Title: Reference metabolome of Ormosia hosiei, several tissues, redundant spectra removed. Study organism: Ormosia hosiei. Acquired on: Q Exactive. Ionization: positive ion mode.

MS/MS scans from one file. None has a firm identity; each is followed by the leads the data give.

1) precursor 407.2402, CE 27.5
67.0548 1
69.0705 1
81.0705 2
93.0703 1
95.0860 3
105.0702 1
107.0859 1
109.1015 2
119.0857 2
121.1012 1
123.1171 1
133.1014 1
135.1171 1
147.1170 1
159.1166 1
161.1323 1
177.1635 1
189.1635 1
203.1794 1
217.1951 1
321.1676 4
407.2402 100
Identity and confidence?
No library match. Ranked ion formulas (unconfirmed): C21H36NaO6+ 0.20. Fragments with one fitting formula: 161.1323 C12H17+, 159.1166 C12H15+, 147.1170 C11H15+, 135.1171 C10H15+, 133.1014 C10H13+, 123.1171 C9H15+, 121.1012 C9H13+, 119.0857 C9H11+, 109.1015 C8H13+, 107.0859 C8H11+, 105.0702 C8H9+, 95.0860 C7H11+, 93.0703 C7H9+, 81.0705 C6H9+, 69.0705 C5H9+, 67.0548 C5H7+.

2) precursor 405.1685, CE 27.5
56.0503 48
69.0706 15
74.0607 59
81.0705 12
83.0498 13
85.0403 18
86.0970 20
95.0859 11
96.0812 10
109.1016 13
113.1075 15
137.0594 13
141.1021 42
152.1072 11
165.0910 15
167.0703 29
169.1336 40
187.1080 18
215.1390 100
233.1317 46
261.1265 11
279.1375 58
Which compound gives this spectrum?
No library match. Ranked ion formulas (unconfirmed): C17H29N2O7S+ 0.40. Fragments with one fitting formula: 169.1336 C9H17N2O+, 152.1072 C9H14NO+, 141.1021 C7H13N2O+, 113.1075 C6H13N2+, 109.1016 C8H13+, 96.0812 C6H10N+, 95.0859 C7H11+, 86.0970 C5H12N+, 85.0403 C3H5N2O+, 83.0498 C5H7O+, 81.0705 C6H9+, 74.0607 C3H8NO+.

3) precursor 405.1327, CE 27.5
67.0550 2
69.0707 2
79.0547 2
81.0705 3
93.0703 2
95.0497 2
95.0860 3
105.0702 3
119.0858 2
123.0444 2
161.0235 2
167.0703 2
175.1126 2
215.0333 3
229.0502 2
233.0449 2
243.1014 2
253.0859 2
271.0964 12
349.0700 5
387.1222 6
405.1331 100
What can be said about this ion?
Best ion formula, uncertain: C24H21O6+.
Peak formulas, by exact mass: 405.1331 C24H21O6+ (precursor) | 387.1222 C24H19O5+ | 349.0700 C20H13O6+ | 271.0964 C16H15O4+ | 253.0859 C16H13O3+ | 243.1014 C15H15O3+ | 233.0449 C12H9O5+ | 229.0502 C13H9O4+ | 215.0333 C12H7O4+ | 175.1126 C12H15O+ | 167.0703 C9H11O3+ | 161.0235 C9H5O3+ | 123.0444 C7H7O2+ | 119.0858 C9H11+ | 105.0702 C8H9+ | 95.0860 C7H11+ | 95.0497 C6H7O+ | 93.0703 C7H9+ | 81.0705 C6H9+ | 79.0547 C6H7+ | 69.0707 C5H9+ | 67.0550 C5H7+

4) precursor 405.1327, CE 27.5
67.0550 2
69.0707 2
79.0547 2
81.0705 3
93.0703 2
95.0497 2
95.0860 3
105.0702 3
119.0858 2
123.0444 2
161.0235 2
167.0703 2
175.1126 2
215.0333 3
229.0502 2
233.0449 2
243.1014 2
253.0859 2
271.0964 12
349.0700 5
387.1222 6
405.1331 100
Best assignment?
Best ion formula, uncertain: C24H21O6+.
Peak formulas, by exact mass: 405.1331 C24H21O6+ (precursor) | 387.1222 C24H19O5+ | 349.0700 C20H13O6+ | 271.0964 C16H15O4+ | 253.0859 C16H13O3+ | 243.1014 C15H15O3+ | 233.0449 C12H9O5+ | 229.0502 C13H9O4+ | 215.0333 C12H7O4+ | 175.1126 C12H15O+ | 167.0703 C9H11O3+ | 161.0235 C9H5O3+ | 123.0444 C7H7O2+ | 119.0858 C9H11+ | 105.0702 C8H9+ | 95.0860 C7H11+ | 95.0497 C6H7O+ | 93.0703 C7H9+ | 81.0705 C6H9+ | 79.0547 C6H7+ | 69.0707 C5H9+ | 67.0550 C5H7+

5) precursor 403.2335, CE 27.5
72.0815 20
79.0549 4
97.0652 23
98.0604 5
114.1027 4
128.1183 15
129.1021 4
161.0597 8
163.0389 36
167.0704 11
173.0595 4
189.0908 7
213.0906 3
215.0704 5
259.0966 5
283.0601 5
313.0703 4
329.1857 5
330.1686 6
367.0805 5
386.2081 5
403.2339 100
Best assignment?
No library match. No confident formula. Losses from the precursor: NH3 to 386.2081. Fragments with one fitting formula: 129.1021 C6H13N2O+, 128.1183 C6H14N3+, 114.1027 C5H12N3+, 98.0604 C5H8NO+, 97.0652 C6H9O+, 79.0549 C6H7+.

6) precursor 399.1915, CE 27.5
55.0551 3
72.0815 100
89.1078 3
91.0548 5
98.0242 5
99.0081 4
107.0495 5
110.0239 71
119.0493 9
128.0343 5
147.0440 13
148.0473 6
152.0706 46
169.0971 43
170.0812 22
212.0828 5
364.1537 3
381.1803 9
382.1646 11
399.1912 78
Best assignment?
C22H27N2O5+; most likely C22H26N2O5 as [M+H]+. No structure assigned.
Peak formulas, by exact mass: 399.1912 C22H27N2O5+ (precursor) | 382.1646 C22H24NO5+ | 381.1803 C22H25N2O4+ | 170.0812 C8H12NO3+ | 169.0971 C8H13N2O2+ | 152.0706 C8H10NO2+ | 147.0440 C9H7O2+ | 128.0343 C5H6NO3+ | 119.0493 C8H7O+ | 110.0239 C5H4NO2+ | 107.0495 C7H7O+ | 99.0081 C4H3O3+ | 98.0242 C4H4NO2+ | 91.0548 C7H7+ | 72.0815 C4H10N+

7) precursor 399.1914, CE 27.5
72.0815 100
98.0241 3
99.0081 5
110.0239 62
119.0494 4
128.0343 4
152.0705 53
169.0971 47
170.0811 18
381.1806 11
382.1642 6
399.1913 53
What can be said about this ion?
C22H27N2O5+; most likely C22H26N2O5 as [M+H]+. No structure assigned.
Peak formulas, by exact mass: 399.1913 C22H27N2O5+ (precursor) | 382.1642 C22H24NO5+ | 381.1806 C22H25N2O4+ | 170.0811 C8H12NO3+ | 169.0971 C8H13N2O2+ | 152.0705 C8H10NO2+ | 128.0343 C5H6NO3+ | 119.0494 C8H7O+ | 110.0239 C5H4NO2+ | 99.0081 C4H3O3+ | 72.0815 C4H10N+

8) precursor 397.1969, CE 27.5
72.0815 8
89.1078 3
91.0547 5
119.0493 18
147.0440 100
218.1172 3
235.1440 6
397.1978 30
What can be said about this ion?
C19H29N2O7+; most likely C19H28N2O7 as [M+H]+. No structure assigned. Class: Organooxygen compounds.
Structure candidates for C19H28N2O7 [M+H]+, most likely first: NCCCCNC(=O)C=Cc1ccc(OC2OC(CO)C(O)C(O)C2O)cc1 (in silico), p=12% | NCCCCNC(=O)C=Cc1ccc(OC2C(CO)OC(O)C(O)C2O)cc1 (in silico), p=5% | something else, p=83%
Peak formulas, by exact mass: 397.1978 C19H29N2O7+ (precursor) | 235.1440 C13H19N2O2+ | 147.0440 C9H7O2+ | 119.0493 C8H7O+ | 91.0547 C7H7+ | 72.0815 C4H10N+

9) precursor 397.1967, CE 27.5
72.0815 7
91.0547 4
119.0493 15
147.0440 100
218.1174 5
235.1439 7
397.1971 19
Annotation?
C19H29N2O7+; most likely C19H28N2O7 as [M+H]+. No structure assigned. Class: Organooxygen compounds.
Structure candidates for C19H28N2O7 [M+H]+, most likely first: NCCCCNC(=O)C=Cc1ccc(OC2OC(CO)C(O)C(O)C2O)cc1 (in silico), p=12% | NCCCCNC(=O)C=Cc1ccc(OC2C(CO)OC(O)C(O)C2O)cc1 (in silico), p=5% | something else, p=83%
Peak formulas, by exact mass: 397.1971 C19H29N2O7+ (precursor) | 235.1439 C13H19N2O2+ | 218.1174 C13H16NO2+ | 147.0440 C9H7O2+ | 119.0493 C8H7O+ | 91.0547 C7H7+ | 72.0815 C4H10N+

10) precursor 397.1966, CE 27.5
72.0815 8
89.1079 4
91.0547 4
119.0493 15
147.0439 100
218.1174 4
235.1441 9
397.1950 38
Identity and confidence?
C19H29N2O7+; most likely C19H28N2O7 as [M+H]+. No structure assigned. Class: Organooxygen compounds.
Structure candidates for C19H28N2O7 [M+H]+, most likely first: NCCCCNC(=O)C=Cc1ccc(OC2OC(CO)C(O)C(O)C2O)cc1 (in silico), p=12% | NCCCCNC(=O)C=Cc1ccc(OC2C(CO)OC(O)C(O)C2O)cc1 (in silico), p=5% | something else, p=83%
Peak formulas, by exact mass: 397.1950 C19H29N2O7+ (precursor) | 235.1441 C13H19N2O2+ | 147.0439 C9H7O2+ | 119.0493 C8H7O+ | 91.0547 C7H7+ | 72.0815 C4H10N+

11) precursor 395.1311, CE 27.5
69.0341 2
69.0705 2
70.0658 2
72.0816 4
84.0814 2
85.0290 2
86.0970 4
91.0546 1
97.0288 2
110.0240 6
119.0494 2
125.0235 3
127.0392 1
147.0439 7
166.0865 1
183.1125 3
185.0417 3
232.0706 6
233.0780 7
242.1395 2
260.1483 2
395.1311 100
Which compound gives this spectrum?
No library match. No confident formula. Losses from the precursor: C6H10O5 to 233.0780. Fragments with one fitting formula: 127.0392 C6H7O3+, 125.0235 C6H5O3+, 110.0240 C5H4NO2+, 97.0288 C5H5O2+, 91.0546 C7H7+, 86.0970 C5H12N+, 85.0290 C4H5O2+, 84.0814 C5H10N+, 69.0705 C5H9+, 69.0341 C4H5O+.

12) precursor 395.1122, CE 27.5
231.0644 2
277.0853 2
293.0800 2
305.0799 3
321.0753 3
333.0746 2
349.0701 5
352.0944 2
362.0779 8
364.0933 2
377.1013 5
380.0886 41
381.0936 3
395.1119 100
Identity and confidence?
C22H19O7+; most likely C22H18O7 as [M+H]+. No structure assigned.
Peak formulas, by exact mass: 395.1119 C22H19O7+ (precursor) | 380.0886 C21H16O7+• | 377.1013 C22H17O6+ | 362.0779 C21H14O6+• | 349.0701 C20H13O6+ | 321.0753 C19H13O5+ | 305.0799 C19H13O4+ | 293.0800 C18H13O4+ | 277.0853 C18H13O3+ | 231.0644 C13H11O4+

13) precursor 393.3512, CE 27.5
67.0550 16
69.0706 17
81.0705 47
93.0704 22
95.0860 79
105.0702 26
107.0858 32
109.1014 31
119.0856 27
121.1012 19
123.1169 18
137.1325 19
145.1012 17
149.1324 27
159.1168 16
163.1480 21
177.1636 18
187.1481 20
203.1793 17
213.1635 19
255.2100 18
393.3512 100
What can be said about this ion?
Best ion formula, uncertain: C29H45+.
Peak formulas, by exact mass: 393.3512 C29H45+ (precursor) | 255.2100 C19H27+ | 213.1635 C16H21+ | 203.1793 C15H23+ | 187.1481 C14H19+ | 177.1636 C13H21+ | 163.1480 C12H19+ | 159.1168 C12H15+ | 149.1324 C11H17+ | 145.1012 C11H13+ | 137.1325 C10H17+ | 123.1169 C9H15+ | 121.1012 C9H13+ | 119.0856 C9H11+ | 109.1014 C8H13+ | 107.0858 C8H11+ | 105.0702 C8H9+ | 95.0860 C7H11+ | 93.0704 C7H9+ | 81.0705 C6H9+ | 69.0706 C5H9+ | 67.0550 C5H7+

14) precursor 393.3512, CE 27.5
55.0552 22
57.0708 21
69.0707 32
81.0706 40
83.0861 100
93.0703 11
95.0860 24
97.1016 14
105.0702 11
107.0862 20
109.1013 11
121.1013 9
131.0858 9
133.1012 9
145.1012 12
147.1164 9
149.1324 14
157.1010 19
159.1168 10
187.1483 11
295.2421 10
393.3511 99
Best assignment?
Best ion formula, uncertain: C29H45+.
Structure candidates, most likely first: 7alpha-Hydroxystigmasterol, CCC(C=CC(C)C1CCC2C3C(O)C=C4CC(O)CCC4(C)C3CCC12C)C(C)C as [M+H-2H2O]+, p=8% | CCC(C=CC(C)C1CCC2C3C=CC4=CC=CCC4(C)C3CCC12C)C(C)C as [M+H]+, p=5% | CCC(C=CC(C)C1CCC2C3CC=C4CC(O)CC(O)C4(C)C3CCC12C)C(C)C as [M+H-2H2O]+, p=5% | something else, p=82%
Peak formulas, by exact mass: 393.3511 C29H45+ (precursor) | 295.2421 C22H31+ | 187.1483 C14H19+ | 159.1168 C12H15+ | 157.1010 C12H13+ | 149.1324 C11H17+ | 147.1164 C11H15+ | 145.1012 C11H13+ | 133.1012 C10H13+ | 131.0858 C10H11+ | 121.1013 C9H13+ | 109.1013 C8H13+ | 107.0862 C8H11+ | 105.0702 C8H9+ | 97.1016 C7H13+ | 95.0860 C7H11+ | 93.0703 C7H9+ | 83.0861 C6H11+ | 81.0706 C6H9+ | 69.0707 C5H9+ | 57.0708 C4H9+ | 55.0552 C4H7+

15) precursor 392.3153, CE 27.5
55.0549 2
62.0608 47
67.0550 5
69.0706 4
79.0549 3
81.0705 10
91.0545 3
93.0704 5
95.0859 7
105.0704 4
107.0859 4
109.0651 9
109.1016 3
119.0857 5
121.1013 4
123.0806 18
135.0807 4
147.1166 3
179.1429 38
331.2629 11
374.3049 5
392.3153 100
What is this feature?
C24H42NO3+; most likely C24H41NO3 as [M+H]+. No structure assigned.
Structure candidates for C24H41NO3 [M+H]+, most likely first: CCCCCc1oc(C=CCCCCCCCCC(=O)NCCO)c(C)c1C (in silico), p=20% | something else, p=80%
Peak formulas, by exact mass: 392.3153 C24H42NO3+ (precursor) | 374.3049 C24H40NO2+ | 331.2629 C22H35O2+ | 179.1429 C12H19O+ | 147.1166 C11H15+ | 135.0807 C9H11O+ | 123.0806 C8H11O+ | 121.1013 C9H13+ | 119.0857 C9H11+ | 109.1016 C8H13+ | 109.0651 C7H9O+ | 107.0859 C8H11+ | 105.0704 C8H9+ | 95.0859 C7H11+ | 93.0704 C7H9+ | 91.0545 C7H7+ | 81.0705 C6H9+ | 79.0549 C6H7+ | 69.0706 C5H9+ | 67.0550 C5H7+ | 62.0608 C2H8NO+ | 55.0549 C4H7+

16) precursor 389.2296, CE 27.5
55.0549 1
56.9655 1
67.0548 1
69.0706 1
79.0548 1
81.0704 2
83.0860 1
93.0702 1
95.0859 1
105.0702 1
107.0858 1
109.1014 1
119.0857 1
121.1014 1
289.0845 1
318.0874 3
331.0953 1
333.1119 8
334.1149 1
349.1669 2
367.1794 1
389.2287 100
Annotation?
Best ion formula, uncertain: C21H34NaO5+.

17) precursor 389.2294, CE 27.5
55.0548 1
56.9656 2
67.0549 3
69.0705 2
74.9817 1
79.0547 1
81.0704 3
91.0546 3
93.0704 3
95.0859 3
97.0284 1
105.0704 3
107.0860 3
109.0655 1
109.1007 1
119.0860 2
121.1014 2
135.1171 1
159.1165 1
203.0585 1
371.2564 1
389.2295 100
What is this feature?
C21H34NaO5+; most likely C21H34O5 as [M+Na]+. No structure assigned.
Peak formulas, by exact mass: 389.2295 C21H34NaO5+ (precursor) | 159.1165 C12H15+ | 135.1171 C10H15+ | 121.1014 C9H13+ | 119.0860 C9H11+ | 109.1007 C8H13+ | 109.0655 C7H9O+ | 107.0860 C8H11+ | 105.0704 C8H9+ | 97.0284 C5H5O2+ | 95.0859 C7H11+ | 93.0704 C7H9+ | 91.0546 C7H7+ | 81.0704 C6H9+ | 79.0547 C6H7+ | 69.0705 C5H9+ | 67.0549 C5H7+ | 55.0548 C4H7+

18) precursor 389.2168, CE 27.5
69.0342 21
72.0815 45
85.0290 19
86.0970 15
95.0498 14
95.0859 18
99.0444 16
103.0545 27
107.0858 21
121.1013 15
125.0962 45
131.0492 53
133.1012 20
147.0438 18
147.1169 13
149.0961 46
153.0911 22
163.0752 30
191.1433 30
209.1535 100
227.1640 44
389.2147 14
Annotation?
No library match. No confident formula. Losses from the precursor: C6H10O5 to 227.1640, C6H12O6 to 209.1535. Fragments with one fitting formula: 149.0961 C10H13O+, 147.1169 C11H15+, 133.1012 C10H13+, 125.0962 C8H13O+, 121.1013 C9H13+, 107.0858 C8H11+, 103.0545 C8H7+, 99.0444 C5H7O2+, 95.0859 C7H11+, 95.0498 C6H7O+, 86.0970 C5H12N+, 85.0290 C4H5O2+.

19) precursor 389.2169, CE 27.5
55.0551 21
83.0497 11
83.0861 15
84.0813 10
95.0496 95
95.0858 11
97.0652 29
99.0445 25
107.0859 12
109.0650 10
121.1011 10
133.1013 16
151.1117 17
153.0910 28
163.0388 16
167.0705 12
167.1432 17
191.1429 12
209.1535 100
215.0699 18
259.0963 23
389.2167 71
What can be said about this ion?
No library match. No confident formula. Losses from the precursor: C6H12O6 to 209.1535. Fragments with one fitting formula: 167.1432 C11H19O+, 151.1117 C10H15O+, 133.1013 C10H13+, 121.1011 C9H13+, 109.0650 C7H9O+, 107.0859 C8H11+, 99.0445 C5H7O2+, 97.0652 C6H9O+, 95.0858 C7H11+, 95.0496 C6H7O+, 84.0813 C5H10N+, 83.0861 C6H11+, 83.0497 C5H7O+.

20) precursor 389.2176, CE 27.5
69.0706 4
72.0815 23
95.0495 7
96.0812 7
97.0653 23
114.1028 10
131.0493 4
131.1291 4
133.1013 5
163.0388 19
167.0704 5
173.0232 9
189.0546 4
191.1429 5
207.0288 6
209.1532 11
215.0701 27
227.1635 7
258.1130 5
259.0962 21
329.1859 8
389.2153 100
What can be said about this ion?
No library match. No confident formula. Fragments with one fitting formula: 133.1013 C10H13+, 131.1291 C5H15N4+, 114.1028 C5H12N3+, 97.0653 C6H9O+, 96.0812 C6H10N+, 95.0495 C6H7O+.

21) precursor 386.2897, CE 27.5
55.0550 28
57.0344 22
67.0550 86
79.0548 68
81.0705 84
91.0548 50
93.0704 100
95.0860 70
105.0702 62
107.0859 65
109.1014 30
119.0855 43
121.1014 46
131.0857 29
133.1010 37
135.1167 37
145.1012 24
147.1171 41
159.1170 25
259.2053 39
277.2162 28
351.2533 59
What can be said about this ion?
Tentatively the lipid MG 18:3;O (C21H36O5, [M+NH4]+).
Peak formulas, by exact mass: 351.2533 C21H35O4+ | 277.2162 C18H29O2+ | 259.2053 C18H27O+ | 159.1170 C12H15+ | 147.1171 C11H15+ | 145.1012 C11H13+ | 135.1167 C10H15+ | 133.1010 C10H13+ | 131.0857 C10H11+ | 121.1014 C9H13+ | 119.0855 C9H11+ | 109.1014 C8H13+ | 107.0859 C8H11+ | 105.0702 C8H9+ | 95.0860 C7H11+ | 93.0704 C7H9+ | 91.0548 C7H7+ | 81.0705 C6H9+ | 79.0548 C6H7+ | 67.0550 C5H7+ | 57.0344 C3H5O+ | 55.0550 C4H7+

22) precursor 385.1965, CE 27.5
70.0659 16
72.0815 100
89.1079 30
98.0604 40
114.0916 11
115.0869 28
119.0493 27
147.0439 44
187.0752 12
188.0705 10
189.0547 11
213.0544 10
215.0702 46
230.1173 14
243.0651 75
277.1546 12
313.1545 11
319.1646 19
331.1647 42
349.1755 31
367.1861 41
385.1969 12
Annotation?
Probably not a sample metabolite as such: calcium adduct ion, CaC12H33N4O7+.
